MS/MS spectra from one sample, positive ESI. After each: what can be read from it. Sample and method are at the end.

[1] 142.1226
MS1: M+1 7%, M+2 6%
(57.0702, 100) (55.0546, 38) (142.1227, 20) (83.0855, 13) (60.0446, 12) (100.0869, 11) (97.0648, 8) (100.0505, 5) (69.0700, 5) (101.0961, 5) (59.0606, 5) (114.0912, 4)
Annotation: Best ion formula, uncertain: C8H16NO+. Elutes at 44.4 min.
Peak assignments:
- 142.1227 = C8H16NO+ (precursor)
- 101.0961 = C6H13O+
- 97.0648 = C6H9O+
- 83.0855 = C6H11+
- 69.0700 = C5H9+
- 60.0446 = C2H6NO+
- 57.0702 = C4H9+
- 55.0546 = C4H7+

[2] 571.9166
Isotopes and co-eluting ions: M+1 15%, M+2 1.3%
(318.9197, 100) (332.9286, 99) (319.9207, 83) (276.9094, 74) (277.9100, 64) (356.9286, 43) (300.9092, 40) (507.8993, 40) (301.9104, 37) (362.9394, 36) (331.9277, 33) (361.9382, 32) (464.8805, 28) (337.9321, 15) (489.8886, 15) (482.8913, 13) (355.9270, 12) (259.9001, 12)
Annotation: Reads as inorganic or metal-containing ion. Elutes at 44.0 min.

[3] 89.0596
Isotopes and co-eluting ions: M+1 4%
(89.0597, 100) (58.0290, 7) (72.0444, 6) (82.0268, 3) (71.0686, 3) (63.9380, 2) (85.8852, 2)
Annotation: Best ion formula, uncertain: C4H9O2+. Possibly formed in the source. Elutes at 44.4 min.

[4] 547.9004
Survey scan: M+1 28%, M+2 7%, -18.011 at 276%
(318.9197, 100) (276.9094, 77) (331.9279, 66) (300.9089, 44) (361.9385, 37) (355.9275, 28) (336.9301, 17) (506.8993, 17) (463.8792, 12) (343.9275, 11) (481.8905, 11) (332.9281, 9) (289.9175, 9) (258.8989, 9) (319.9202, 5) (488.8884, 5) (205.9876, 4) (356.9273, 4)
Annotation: Reads as inorganic or metal-containing ion. Elutes at 44.1 min.

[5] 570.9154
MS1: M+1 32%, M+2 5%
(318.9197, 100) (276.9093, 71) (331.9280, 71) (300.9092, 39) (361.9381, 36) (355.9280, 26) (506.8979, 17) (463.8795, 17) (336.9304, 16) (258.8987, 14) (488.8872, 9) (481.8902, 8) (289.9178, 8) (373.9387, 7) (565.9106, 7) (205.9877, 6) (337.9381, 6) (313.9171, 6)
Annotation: Reads as inorganic or metal-containing ion. Elutes at 44.1 min.

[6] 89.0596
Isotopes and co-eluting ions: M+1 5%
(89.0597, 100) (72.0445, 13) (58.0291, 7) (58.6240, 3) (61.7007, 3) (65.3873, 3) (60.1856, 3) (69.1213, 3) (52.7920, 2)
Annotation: Composition C4H9O2+; not identified further. Possibly formed in the source. Elutes at 44.1 min.

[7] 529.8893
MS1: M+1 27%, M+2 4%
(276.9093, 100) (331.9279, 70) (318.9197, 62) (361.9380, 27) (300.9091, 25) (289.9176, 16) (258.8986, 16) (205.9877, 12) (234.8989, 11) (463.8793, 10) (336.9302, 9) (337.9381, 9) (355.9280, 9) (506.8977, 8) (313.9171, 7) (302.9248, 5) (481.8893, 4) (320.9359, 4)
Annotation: Reads as inorganic or metal-containing ion. Elutes at 44.0 min.

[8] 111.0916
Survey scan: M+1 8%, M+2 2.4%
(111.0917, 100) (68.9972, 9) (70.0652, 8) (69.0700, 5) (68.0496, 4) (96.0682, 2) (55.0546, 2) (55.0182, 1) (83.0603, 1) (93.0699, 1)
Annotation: Composition C6H11N2+; not identified further. Elutes at 44.1 min.
Peak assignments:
- 111.0917 = C6H11N2+ (precursor)
- 83.0603 = C4H7N2+
- 70.0652 = C4H8N+
- 69.0700 = C5H9+
- 68.0496 = C4H6N+
- 55.0546 = C4H7+

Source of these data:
Organism or sample type: Mus musculus
Instrument: Thermo Exactive Plus Orbitrap
This injection: genotype: wild type; method: HILIC, positive mode; treatment: medium control (no LPS, complete medium); material: bone marrow-derived macrophages; time: 9 h; chromatography: HILIC; XBridge BEH Amide (150 x 2.1mm, 2.5um)
Title: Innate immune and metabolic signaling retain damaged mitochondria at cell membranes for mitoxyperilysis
